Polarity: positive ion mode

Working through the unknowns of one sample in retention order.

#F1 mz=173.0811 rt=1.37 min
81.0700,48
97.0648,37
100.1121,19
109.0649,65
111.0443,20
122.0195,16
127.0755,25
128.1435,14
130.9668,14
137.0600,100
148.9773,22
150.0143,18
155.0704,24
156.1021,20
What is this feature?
Likely formula C8H12O4 ([M+H]+, ion C8H13O4+). (p = 0.81).
Peaks:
- 81.0700 C6H9+ loss of C2H4O4
- 97.0648 C6H9O+ loss of C2H4O3
- 109.0649 C7H9O+ loss of CH2O2 + H2O
- 111.0443 C6H7O2+ loss of C2H6O2
- 127.0755 C7H11O2+ loss of CH2O2
- 137.0600 C8H9O2+ loss of 2 H2O
- 155.0704 C8H11O3+ loss of H2O

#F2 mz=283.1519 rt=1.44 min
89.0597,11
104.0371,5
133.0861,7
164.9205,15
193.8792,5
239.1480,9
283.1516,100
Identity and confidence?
Tentative composition C13H24NaO5+. The call may need more than this one scan.

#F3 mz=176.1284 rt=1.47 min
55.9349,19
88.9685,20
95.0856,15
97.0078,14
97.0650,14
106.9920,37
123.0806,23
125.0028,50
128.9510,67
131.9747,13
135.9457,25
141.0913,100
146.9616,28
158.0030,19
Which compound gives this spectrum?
The ion is C8H18NO3+. This scan alone may not settle the call. Much of the strong signal is not assigned to this ion.
